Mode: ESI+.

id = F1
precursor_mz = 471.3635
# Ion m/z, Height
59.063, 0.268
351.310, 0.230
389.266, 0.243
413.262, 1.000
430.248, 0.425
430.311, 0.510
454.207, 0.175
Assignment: Tentative composition C25H52NaO6+. This ion alone may not settle the call. RT = 191 s

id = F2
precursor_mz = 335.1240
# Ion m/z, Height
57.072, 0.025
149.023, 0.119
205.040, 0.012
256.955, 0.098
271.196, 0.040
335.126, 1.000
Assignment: Tentative composition C19H20NaO4+. This ion alone may not settle the call. RT = 275 s

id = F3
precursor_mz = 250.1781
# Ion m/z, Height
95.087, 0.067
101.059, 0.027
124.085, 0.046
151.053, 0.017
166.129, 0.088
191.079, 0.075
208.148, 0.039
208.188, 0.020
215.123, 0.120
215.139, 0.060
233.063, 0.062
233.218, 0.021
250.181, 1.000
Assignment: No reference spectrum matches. No formula scored well. Neutral losses: H2O + NH3 to 215.139. By mass alone: 95.087 C7H11+. RT = 184 s

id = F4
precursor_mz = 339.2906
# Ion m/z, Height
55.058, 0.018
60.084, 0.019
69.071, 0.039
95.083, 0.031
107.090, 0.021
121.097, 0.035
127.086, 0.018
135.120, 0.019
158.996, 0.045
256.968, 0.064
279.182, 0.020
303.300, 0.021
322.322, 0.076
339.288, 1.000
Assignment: The ion is C21H39O3+. RT = 310 s

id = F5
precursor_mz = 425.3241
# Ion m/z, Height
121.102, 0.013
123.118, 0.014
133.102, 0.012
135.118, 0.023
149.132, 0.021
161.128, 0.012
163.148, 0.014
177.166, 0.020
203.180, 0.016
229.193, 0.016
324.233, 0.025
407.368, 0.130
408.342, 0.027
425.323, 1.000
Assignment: The ion is C23H46NaO5+. This ion alone may not settle the call. RT = 211 s

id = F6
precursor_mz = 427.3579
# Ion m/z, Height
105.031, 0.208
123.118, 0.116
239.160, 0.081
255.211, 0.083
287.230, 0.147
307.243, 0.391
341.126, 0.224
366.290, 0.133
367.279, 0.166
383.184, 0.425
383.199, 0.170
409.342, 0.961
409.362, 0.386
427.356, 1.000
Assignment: Tentative composition C29H47O2+. RT = 199 s

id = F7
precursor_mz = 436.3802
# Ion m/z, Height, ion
149.023, 0.344, 
157.100, 0.035, 
167.033, 0.065, 
261.147, 0.033, 
279.159, 0.065, 
325.291, 0.030, 
341.320, 0.029, 
355.335, 0.031, 
365.321, 0.498, C27H41+
377.129, 0.078, 
383.331, 0.846, C27H43O+
391.286, 0.492, 
401.342, 0.723, C27H45O2+
419.357, 1.000, 
Assignment: The ion is C27H50NO3+. Class: Steroids and steroid derivatives. Estimated probability 1.00. RT = 217 s

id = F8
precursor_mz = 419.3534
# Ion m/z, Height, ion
95.089, 0.041, 
145.097, 0.036, 
149.028, 0.051, 
159.116, 0.056, 
173.129, 0.071, 
253.196, 0.093, 
353.320, 0.045, C26H41+
355.330, 0.135, 
365.326, 0.663, 
383.330, 1.000, C27H43O+
384.315, 0.047, 
401.344, 0.357, C27H45O2+
402.354, 0.072, 
419.360, 0.442, 
Assignment: Likely formula C27H46O3 ([M+H]+, ion C27H47O3+). A better scan would help confirm this. Estimated probability 0.76. RT = 241 s.
Ranked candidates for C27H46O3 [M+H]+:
  cholestan-6-oxo-3,5-diol (LMST01010126), CC(C)CCCC(C)C1CCC2C3CC(=O)C4(O)CC(O)CCC4(C)C3CCC12C, p=18%
  CC(C)CCCC(C)C1CCC2C3C(O)C4OC45CC(O)CCC5(C)C3CCC12C, p=8%
  CC(CCCC(C)(C)O)C1CCC2C(=CC=C3CC(O)C(C)C(O)C3)CCCC21C, p=3%
  other, p=71%

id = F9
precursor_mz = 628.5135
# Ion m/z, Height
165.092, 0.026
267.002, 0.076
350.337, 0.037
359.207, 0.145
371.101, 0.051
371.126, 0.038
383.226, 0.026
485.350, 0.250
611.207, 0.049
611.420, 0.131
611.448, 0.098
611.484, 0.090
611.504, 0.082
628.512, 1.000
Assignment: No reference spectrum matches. No formula scored well. Neutral losses: NH3 to 611.484. By mass alone: 165.092 C10H13O2+. RT = 272 s

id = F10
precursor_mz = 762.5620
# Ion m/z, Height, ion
184.072, 0.096, C9H12O4+•
309.242, 0.210, C19H33O3+
337.270, 0.017, 
339.291, 0.371, C21H39O3+
496.336, 0.010, 
573.488, 0.115, 
603.527, 0.016, 
621.489, 0.013, 
709.478, 0.020, 
727.496, 0.063, 
744.556, 0.094, C41H79NO8P+
744.598, 0.013, 
745.515, 0.188, 
762.563, 1.000, precursor
Assignment: Tentatively the lipid PS O-35:1 (C41H80NO9P, [M+H]+). Estimated probability 0.63. RT = 298 s

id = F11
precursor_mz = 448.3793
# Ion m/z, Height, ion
133.104, 0.029, 
187.151, 0.041, 
287.199, 0.071, 
335.113, 0.037, 
361.250, 0.038, 
367.337, 0.371, C27H43+
385.345, 0.734, C27H45O+
385.700, 0.040, 
395.226, 0.080, 
395.331, 0.030, 
413.274, 0.072, 
413.345, 1.000, 
430.325, 0.031, 
448.381, 0.929, precursor
Assignment: The ion is C28H50NO3+. Estimated probability 0.98. RT = 180 s

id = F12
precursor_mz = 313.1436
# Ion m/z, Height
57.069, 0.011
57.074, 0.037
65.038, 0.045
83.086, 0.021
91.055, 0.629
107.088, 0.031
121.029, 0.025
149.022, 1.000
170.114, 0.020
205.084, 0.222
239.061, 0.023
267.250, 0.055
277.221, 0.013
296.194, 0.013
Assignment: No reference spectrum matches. Formula candidates: C14H22ClN4O2+, score 0.08. By mass alone: 91.055 C7H7+. RT = 318 s

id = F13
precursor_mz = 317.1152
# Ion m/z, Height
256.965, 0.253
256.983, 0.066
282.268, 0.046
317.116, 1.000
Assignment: Tentative composition C16H22KO4+. This ion alone may not settle the call. RT = 299 s

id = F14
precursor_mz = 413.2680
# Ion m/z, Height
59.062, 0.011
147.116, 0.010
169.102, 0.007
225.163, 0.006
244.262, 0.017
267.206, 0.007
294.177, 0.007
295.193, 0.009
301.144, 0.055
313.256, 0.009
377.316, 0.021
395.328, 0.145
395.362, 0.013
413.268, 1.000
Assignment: Tentative composition C24H38NaO4+. A better scan would help confirm this. RT = 180 s

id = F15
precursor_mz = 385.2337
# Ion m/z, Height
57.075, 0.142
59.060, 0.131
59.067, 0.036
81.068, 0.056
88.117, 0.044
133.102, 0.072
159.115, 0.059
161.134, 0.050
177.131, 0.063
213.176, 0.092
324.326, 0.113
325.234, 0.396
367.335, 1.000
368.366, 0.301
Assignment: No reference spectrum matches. No formula scored well. By mass alone: 133.102 C10H13+, 59.060 C2H7N2+. RT = 190 s

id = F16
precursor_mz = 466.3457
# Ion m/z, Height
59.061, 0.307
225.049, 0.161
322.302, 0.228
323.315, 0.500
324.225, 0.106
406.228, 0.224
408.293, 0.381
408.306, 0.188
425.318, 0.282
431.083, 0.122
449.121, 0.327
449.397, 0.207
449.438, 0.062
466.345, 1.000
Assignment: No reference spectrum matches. No formula scored well. By mass alone: 59.061 C2H7N2+. RT = 203 s

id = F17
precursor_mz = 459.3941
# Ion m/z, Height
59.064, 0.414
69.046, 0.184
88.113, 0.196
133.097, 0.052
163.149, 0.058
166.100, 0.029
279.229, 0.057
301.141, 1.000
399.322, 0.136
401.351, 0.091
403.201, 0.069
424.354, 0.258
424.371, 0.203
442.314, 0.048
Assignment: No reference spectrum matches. No formula scored well. Neutral losses: H2O + NH3 to 424.354. By mass alone: 163.149 C12H19+, 133.097 C5H13N2O2+. RT = 208 s

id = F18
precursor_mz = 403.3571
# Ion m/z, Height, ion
107.087, 0.035, 
125.108, 0.056, 
145.098, 0.035, 
159.115, 0.090, 
215.184, 0.036, 
227.186, 0.059, 
259.148, 0.039, 
285.262, 0.057, 
301.137, 0.076, 
343.011, 0.036, 
367.332, 0.379, 
385.344, 0.830, C27H45O+
386.335, 0.053, 
403.358, 1.000, precursor
Assignment: Likely formula C27H46O2 ([M+H]+, ion C27H47O2+). Class: Steroids and steroid derivatives. A better scan would help confirm this. Estimated probability 0.79. RT = 269 s.
Ranked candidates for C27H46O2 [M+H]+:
  CC(C)CCCC(C)C1CCC2C3CC4OC45CC(O)CCC5(C)C3CCC12C, p=30%
  4beta-hydroxy-cholesterol (LMST01010014), CC(C)CCCC(C)C1CCC2C3CC=C4C(O)C(O)CCC4(C)C3CCC12C, p=9%
  5Alpha-Cholestan-3Beta-Ol-6-One, CC(C)CCCC(C)C1CCC2C3CC(=O)C4CC(O)CCC4(C)C3CCC12C, p=9%
  astropectenol D, CC(C)CCCC(C)C1CCC2C3=CCC4CC(O)CCC4(C)C3(O)CCC21C, p=8%
  20S-Hydroxycholesterol, CC(C)CCCC(C)(O)C1CCC2C3CC=C4CC(O)CCC4(C)C3CCC21C, p=4%
  other, p=40%

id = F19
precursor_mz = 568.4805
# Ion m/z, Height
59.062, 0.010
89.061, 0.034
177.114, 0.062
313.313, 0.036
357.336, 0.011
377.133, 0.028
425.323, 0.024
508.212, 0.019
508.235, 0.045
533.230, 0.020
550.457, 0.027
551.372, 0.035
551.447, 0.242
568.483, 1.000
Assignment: Tentative composition C30H66NO8+. A better scan would help confirm this. RT = 209 s

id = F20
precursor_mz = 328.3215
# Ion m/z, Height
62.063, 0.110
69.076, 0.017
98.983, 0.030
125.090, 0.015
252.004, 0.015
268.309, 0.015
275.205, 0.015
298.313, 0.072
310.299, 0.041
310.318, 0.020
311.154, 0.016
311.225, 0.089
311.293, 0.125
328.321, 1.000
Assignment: The ion is C20H42NO2+. RT = 198 s

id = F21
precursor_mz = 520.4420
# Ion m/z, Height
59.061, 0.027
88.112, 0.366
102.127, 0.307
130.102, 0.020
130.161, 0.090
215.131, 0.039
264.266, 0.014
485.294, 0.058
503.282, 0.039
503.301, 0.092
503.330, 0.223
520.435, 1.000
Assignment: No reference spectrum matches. No formula scored well. By mass alone: 102.127 C6H16N+, 88.112 C5H14N+, 59.061 C2H7N2+. RT = 297 s

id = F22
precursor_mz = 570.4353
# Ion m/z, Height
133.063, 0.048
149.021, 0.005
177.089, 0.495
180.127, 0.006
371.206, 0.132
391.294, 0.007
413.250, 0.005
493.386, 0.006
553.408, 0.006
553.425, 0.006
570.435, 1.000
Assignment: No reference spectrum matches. Formula candidates: C30H61NNaO7+, score 0.15. RT = 242 s

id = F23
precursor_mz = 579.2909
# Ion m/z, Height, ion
301.140, 1.000, C16H22NaO4+
534.285, 0.033, 
570.923, 0.027, 
579.292, 0.253, precursor
Assignment: Tentative composition C32H44NaO8+. A better scan would help confirm this. Estimated probability 0.89. RT = 170 s

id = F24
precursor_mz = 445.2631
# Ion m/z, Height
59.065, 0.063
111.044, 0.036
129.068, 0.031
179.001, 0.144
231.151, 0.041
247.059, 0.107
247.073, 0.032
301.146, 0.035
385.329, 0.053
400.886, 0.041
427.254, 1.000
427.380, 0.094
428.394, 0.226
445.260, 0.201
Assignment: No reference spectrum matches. Formula candidates: C26H38ClN2O2+, score 0.29. Neutral losses: H2O to 427.254. RT = 277 s

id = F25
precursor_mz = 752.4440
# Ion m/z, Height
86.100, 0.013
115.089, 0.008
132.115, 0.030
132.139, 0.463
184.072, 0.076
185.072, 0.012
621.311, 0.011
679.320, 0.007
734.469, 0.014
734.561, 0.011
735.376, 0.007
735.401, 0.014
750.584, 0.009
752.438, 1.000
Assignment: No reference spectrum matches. Formula candidates: C36H66NO15+, score 0.16. By mass alone: 132.139 C7H18NO+. RT = 283 s

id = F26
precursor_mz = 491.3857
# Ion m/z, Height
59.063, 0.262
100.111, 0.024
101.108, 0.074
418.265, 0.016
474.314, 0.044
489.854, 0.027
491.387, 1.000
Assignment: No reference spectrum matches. No formula scored well. By mass alone: 101.108 C5H13N2+, 100.111 C6H14N+. RT = 307 s

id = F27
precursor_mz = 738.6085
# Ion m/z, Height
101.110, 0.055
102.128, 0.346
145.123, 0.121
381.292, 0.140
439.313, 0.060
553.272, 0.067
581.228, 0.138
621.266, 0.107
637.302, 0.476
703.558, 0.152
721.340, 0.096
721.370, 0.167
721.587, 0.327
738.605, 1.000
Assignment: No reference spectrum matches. No formula scored well. By mass alone: 145.123 C8H17O2+, 102.128 C6H16N+. RT = 176 s

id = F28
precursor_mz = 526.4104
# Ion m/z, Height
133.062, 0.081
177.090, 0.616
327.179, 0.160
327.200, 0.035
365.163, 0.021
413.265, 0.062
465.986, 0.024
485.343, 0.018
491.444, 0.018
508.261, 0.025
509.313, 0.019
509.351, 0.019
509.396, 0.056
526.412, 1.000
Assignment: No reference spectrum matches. Formula candidates: C30H56NO6+, score 0.21. RT = 257 s

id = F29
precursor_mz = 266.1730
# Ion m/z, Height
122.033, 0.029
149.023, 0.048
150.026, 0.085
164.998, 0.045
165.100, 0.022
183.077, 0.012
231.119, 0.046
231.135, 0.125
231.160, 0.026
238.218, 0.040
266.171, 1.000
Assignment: The ion is C13H25NNaO3+. This ion alone may not settle the call. RT = 197 s

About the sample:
Method: positive mode QTOF
Run type: pooled QC
Title: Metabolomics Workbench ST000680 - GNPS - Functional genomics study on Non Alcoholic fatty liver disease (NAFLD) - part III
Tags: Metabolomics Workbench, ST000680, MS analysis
